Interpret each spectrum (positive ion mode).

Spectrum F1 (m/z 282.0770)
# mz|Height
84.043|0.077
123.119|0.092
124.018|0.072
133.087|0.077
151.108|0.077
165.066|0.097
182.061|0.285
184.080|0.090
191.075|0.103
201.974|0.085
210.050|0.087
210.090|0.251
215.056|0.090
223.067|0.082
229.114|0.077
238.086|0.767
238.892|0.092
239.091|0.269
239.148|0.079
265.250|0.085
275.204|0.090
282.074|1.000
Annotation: The ion is C16H12NO4+. A better scan would help confirm this. RT 0.9 min.

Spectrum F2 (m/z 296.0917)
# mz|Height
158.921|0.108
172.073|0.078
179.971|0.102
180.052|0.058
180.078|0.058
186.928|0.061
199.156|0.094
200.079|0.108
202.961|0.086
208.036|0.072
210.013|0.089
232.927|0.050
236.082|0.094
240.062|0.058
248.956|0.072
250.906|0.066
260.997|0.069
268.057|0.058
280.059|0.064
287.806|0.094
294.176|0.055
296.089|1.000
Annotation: Tentative composition C17H14NO4+. A better scan would help confirm this. RT 2.2 min.

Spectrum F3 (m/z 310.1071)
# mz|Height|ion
156.013|0.009|
167.076|0.008|
182.061|0.118|
183.065|0.009|
192.082|0.009|
194.061|0.035|C13H8NO+ (C5H8O3 lost)
210.055|0.121|C13H8NO2+ (C5H8O2 lost)
210.092|0.080|C14H12NO+ (C4H4O3 lost)
211.058|0.013|
211.094|0.028|
238.086|0.368|C15H12NO2+ (C3H4O2 lost)
239.090|0.076|
254.074|0.014|
267.766|0.008|
279.949|0.008|
282.075|0.133|C16H12NO4+ (C2H4 lost)
283.081|0.038|
299.010|0.019|
310.107|1.000|precursor
Annotation: Tentative composition C18H16NO4+. RT 2.6 min.

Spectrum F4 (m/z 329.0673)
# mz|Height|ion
133.085|0.108|
156.007|0.151|
176.961|0.084|
182.063|0.471|C9H12NOS+ (C4H2N3NaO2 lost)
182.092|0.076|C8H12N3O2+ (C5H2NNaOS lost)
210.057|0.331|
210.094|0.276|
222.959|0.081|
238.089|1.000|
238.268|0.070|
239.036|0.081|C10H8N4NaS+ (C3H6O3 lost)
239.090|0.169|
282.077|0.355|
283.089|0.113|
284.127|0.270|
286.122|0.076|
310.107|0.965|
311.119|0.270|
312.115|0.093|
327.170|0.108|
327.216|0.087|
327.265|0.081|
Annotation: Ion C13H14N4NaO3S+, likely [M+Na]+ of C13H14N4O3S; structure open. This ion alone may not settle the call. RT 2.5 min.

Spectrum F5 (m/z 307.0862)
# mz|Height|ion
96.066|0.015|
108.044|0.014|C6H6NO+ (C7H9N3O2S lost)
120.044|0.065|C7H6NO+ (C6H9N3O2S lost)
123.080|0.082|C8H11O+ (C5H4N4O2S lost)
124.087|0.171|C6H10N3+ (C7H5NO3S lost)
125.083|0.015|
136.040|0.037|C7H6NO2+ (C6H9N3OS lost)
148.051|0.095|C7H6N3O+ (C6H9NO2S lost)
165.169|0.017|
184.007|0.111|C7H6NO3S+ (C6H9N3 lost)
184.999|0.020|
186.030|0.023|
187.031|0.013|C10H7N2S+ (C3H8N2O3 lost)
192.101|0.014|C11H14NO2+ (C2HN3OS lost)
196.094|0.020|C8H12N4O2+•
204.044|0.101|C6H10N3O3S+ (C7H5N lost)
205.044|0.022|
241.107|0.074|C13H13N4O+ (H2O2S lost)
242.112|0.042|
254.994|0.014|
304.872|0.012|
307.086|1.000|precursor
Annotation: Likely Cc1cc(C)nc(NS(=O)(=O)c2ccc(NC=O)cc2)n1 (C13H14N4O3S, [M+H]+). Likely class: Benzene and substituted derivatives. RT 2.4 min.
Chance of each structure for C13H14N4O3S [M+H]+: Cc1cc(C)nc(NS(=O)(=O)c2ccc(NC=O)cc2)n1: 70%; something else: 30%

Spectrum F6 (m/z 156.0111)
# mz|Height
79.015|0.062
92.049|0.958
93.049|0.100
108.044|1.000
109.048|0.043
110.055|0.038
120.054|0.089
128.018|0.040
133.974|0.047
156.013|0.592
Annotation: Formula candidates: C6H6NO2S+ (54% of fragment height). Assuming C6H6NO2S+: fragment formulas: 108.044 C6H6NO+, 92.049 C6H6N+. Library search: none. RT 2.5 min.

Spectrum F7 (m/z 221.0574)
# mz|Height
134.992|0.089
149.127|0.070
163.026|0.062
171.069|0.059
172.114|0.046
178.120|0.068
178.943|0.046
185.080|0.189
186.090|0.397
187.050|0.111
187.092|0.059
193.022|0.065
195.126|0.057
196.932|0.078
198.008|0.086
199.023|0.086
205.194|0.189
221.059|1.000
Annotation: The ion is C10H10ClN4+. A better scan would help confirm this. RT 1.7 min.

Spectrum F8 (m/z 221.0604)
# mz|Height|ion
149.135|0.075|
170.958|0.062|
185.083|0.049|
186.089|0.746|C10H10N4+•
194.938|0.080|
202.037|0.104|
204.891|0.070|
205.184|0.052|
221.057|1.000|precursor
Annotation: Ion C10H10ClN4+, likely [M+H]+ of C10H9ClN4; structure open. A better scan would help confirm this. RT 1.7 min.
Chance of each structure for C10H9ClN4 [M+H]+: 4-N-(6-chloropyridazin-3-yl)benzene-1,4-diamine, Nc1ccc(Nc2ccc(Cl)nn2)cc1: 23%; 4-N-(5-chloropyrimidin-2-yl)benzene-1,4-diamine, Nc1ccc(Nc2ncc(Cl)cn2)cc1: 3%; Nc1ccc(Nc2nccc(Cl)n2)cc1 (in silico): 3%; something else: 71%

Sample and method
Study organism: Homo sapiens
Mass spectrometer: maXis
Preparation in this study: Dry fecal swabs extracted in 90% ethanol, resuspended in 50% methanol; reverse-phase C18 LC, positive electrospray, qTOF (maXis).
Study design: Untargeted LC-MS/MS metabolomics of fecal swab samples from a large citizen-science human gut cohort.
Title: AmericanGut3K dataset
